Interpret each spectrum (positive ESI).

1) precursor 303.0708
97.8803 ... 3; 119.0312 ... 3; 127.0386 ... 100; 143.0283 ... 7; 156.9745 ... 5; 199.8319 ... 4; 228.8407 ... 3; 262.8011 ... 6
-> Best ion formula, uncertain: C12H15O9+. This ion alone may not settle the call. (p = 0.74). Observed at 2.1 min.
Fragment ions: 127.0386 = C6H7O3+

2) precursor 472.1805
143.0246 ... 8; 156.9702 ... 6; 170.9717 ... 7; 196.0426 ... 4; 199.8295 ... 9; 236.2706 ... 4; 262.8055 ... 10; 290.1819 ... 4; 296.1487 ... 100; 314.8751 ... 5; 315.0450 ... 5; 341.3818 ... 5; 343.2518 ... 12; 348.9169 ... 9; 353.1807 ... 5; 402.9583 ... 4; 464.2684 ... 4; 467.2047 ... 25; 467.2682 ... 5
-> Best ion formula, uncertain: C21H30NO11+. This scan alone may not settle the call. (p = 0.70). Observed at 2.7 min.
Fragment ions: 296.1487 = C15H22NO5+

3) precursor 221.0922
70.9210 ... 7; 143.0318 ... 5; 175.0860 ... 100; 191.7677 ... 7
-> Ion C11H13N2O3+, likely [M+H]+ of C11H12N2O3; structure open. (p = 0.88). Observed at 2.3 min.
Fragment ions: 175.0860 = C10H11N2O+

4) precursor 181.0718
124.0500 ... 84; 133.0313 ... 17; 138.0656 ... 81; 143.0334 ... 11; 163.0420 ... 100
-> Ion C7H9N4O2+, likely [M+H]+ of C7H8N4O2; structure open. (p = 0.98). Observed at 1.1 min.
Candidates for C7H8N4O2 [M+H]+, with the chance of each: Theophylline, Cn1c(=O)c2[nH]cnc2n(C)c1=O: 30% | Paraxanthine, Cn1c(O)nc2ncn(C)c2c1=O: 13% | Theobromine, Cn1cnc2c1c(=O)[nH]c(=O)n2C: 6% | COc1nc(OC)nc(N2C=C2)n1 (in silico): 3% | not listed: 48%
Fragment ions: 124.0500 = C5H6N3O+ | 138.0656 = C6H8N3O+

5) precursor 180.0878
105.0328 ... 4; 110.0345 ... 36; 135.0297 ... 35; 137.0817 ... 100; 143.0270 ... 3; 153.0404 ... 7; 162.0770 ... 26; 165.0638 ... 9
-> [M+H]+ of C7H9N5O; best candidate, uncertain: CN(C)c1nc2nc[nH]c2c(=O)[nH]1. (p = 0.63). Observed at 2.7 min.
Candidates for C7H9N5O [M+H]+, with the chance of each: CN(C)c1nc2nc[nH]c2c(=O)[nH]1: 63% | 6-(dimethylamino)-3,7-dihydropurin-2-one, CN(C)c1nc(=O)[nH]c2nc[nH]c12: 4% | not listed: 33%
Fragment ions: 110.0345 = C4H4N3O+ | 135.0297 = C5H3N4O+ | 137.0817 = C6H9N4+ | 162.0770 = C7H8N5+

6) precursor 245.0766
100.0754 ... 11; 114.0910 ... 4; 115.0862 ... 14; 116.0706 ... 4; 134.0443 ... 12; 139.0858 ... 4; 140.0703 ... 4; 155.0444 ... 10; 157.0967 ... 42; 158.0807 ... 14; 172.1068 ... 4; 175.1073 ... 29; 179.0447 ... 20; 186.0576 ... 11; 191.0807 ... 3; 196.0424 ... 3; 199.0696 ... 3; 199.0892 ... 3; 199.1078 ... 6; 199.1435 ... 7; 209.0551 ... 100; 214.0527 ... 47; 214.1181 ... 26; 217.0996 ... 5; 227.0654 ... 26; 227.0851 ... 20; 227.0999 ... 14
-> Tentatively Pseudouridine, O=c1[nH]cc(C2OC(CO)C(O)C2O)c(=O)[nH]1 or a related isomer (C9H12N2O6, [M+H]+). (p = 0.51). Observed at 1.3 min.
Candidates for C9H12N2O6 [M+H]+, with the chance of each: Pseudouridine, O=c1[nH]cc(C2OC(CO)C(O)C2O)c(=O)[nH]1: 37% | 5-(3,4,5-trihydroxyoxan-2-yl)-1H-pyrimidine-2,4-dione, O=c1[nH]cc(C2OCC(O)C(O)C2O)c(=O)[nH]1: 3% | not listed: 60%
Fragment ions: 100.0754 = C5H10NO+ | 115.0862 = C5H11N2O+ | 134.0443 = C4H8NO4+ | 140.0703 = C7H10NO2+ | 155.0444 = C6H7N2O3+ | 157.0967 = C7H13N2O2+ | 158.0807 = C7H12NO3+ | 179.0447 = C8H7N2O3+ | 209.0551 = C9H9N2O4+ | 227.0654 = C9H11N2O5+

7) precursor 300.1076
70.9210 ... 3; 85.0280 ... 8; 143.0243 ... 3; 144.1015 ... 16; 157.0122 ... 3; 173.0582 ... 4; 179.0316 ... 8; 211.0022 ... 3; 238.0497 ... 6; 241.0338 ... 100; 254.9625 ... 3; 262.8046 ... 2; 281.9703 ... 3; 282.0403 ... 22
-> Best ion formula, uncertain: C13H18NO7+. (p = 0.79). Observed at 1.4 min.
Fragment ions: 85.0280 = C4H5O2+ | 144.1015 = C7H14NO2+ | 241.0338 = C10H9O7+

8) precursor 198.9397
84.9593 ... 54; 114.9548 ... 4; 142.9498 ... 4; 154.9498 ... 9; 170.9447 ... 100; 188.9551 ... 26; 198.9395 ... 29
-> Likely inorganic or metal-containing ion. (p = 0.80). Observed at 0.9 min.

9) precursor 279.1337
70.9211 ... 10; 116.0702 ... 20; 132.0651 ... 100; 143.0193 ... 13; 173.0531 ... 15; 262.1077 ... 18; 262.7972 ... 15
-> Ion C14H19N2O4+, likely [M+H]+ of C14H18N2O4; structure open. (p = 0.74). Observed at 2.9 min.
Candidates for C14H18N2O4 [M+H]+, with the chance of each: NC(Cc1ccccc1)C(=O)N1CC(O)CC1C(=O)O: 19% | not listed: 81%
Fragment ions: 116.0702 = C5H10NO2+ | 132.0651 = C5H10NO3+ | 262.1077 = C14H16NO4+

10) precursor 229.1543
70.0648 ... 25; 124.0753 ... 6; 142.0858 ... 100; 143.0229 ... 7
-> Ion C11H21N2O3+, likely [M+H]+ of C11H20N2O3; structure open. (p = 0.83). Observed at 1.5 min.
Fragment ions: 70.0648 = C4H8N+ | 124.0753 = C7H10NO+ | 142.0858 = C7H12NO2+

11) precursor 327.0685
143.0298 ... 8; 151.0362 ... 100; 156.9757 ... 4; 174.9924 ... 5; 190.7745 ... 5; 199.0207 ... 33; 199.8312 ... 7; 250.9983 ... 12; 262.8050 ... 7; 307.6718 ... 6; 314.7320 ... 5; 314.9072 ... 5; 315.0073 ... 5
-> Best ion formula, uncertain: C12H16NaO9+. This scan alone may not settle the call. (p = 0.83). Observed at 3.1 min.
Fragment ions: 151.0362 = C6H8NaO3+ | 199.0207 = C6H8NaO6+

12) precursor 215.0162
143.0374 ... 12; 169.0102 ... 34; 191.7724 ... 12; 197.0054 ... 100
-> [M+Na]+ of C6H8O7; best candidate, uncertain: Citric acid, O=C(O)CC(O)(CC(=O)O)C(=O)O. (p = 0.53). Observed at 1.1 min.
Candidates for C6H8O7 [M+Na]+, with the chance of each: Citric acid, O=C(O)CC(O)(CC(=O)O)C(=O)O: 53% | Isocitric acid, O=C(O)CC(C(=O)O)C(O)C(=O)O: 11% | 3-hydroxypropane-1,1,3-tricarboxylic acid, O=C(O)C(O)CC(C(=O)O)C(=O)O: 6% | 1-hydroxypropane-1,1,3-tricarboxylic acid, O=C(O)CCC(O)(C(=O)O)C(=O)O: 4% | 2-(dioxiran-3-ylmethyl)-2-hydroxybutanedioic acid, O=C(O)CC(O)(CC1OO1)C(=O)O: 4% | not listed: 22%
Fragment ions: 169.0102 = C5H6NaO5+ | 197.0054 = C6H6NaO6+

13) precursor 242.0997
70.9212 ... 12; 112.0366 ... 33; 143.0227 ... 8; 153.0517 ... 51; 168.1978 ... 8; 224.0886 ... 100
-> [M+Na]+ of C9H17NO5, probably pantothenic acid, CC(C)(CO)C(O)C(=O)NCCC(=O)O. (p = 0.84). Observed at 2.6 min.
Candidates for C9H17NO5 [M+Na]+, with the chance of each: pantothenic acid, CC(C)(CO)C(O)C(=O)NCCC(=O)O: 84% | not listed: 16%
Fragment ions: 112.0366 = C3H7NNaO2+ | 153.0517 = C6H10NaO3+ | 224.0886 = C9H15NNaO4+

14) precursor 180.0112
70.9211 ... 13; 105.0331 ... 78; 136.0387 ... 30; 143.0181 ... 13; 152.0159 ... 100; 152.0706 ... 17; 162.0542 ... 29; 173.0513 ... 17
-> Best ion formula, uncertain: C8H6NO2S+. (p = 0.65). Observed at 1.9 min.
Fragment ions: 105.0331 = C7H5O+ | 136.0387 = C7H6NO2+ | 152.0159 = C7H6NOS+

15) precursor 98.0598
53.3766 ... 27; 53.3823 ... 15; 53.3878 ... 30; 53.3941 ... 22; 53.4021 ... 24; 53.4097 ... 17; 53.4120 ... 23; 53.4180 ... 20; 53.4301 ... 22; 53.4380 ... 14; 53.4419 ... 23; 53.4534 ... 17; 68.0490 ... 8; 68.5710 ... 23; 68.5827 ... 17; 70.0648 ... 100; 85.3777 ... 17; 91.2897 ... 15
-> The ion is C5H8NO+. Some main peaks are unassigned, so the spectrum may be mixed. Observed at 3.3 min.

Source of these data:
Source: Homo sapiens
Mass spectrometer: LTQ Orbitrap
Sample: material: urine; treatment: blueberry (Vaccinium corymbosum) supplement; method: positive ionization, DDA, LTQ Orbitrap; time: 24 h
Project: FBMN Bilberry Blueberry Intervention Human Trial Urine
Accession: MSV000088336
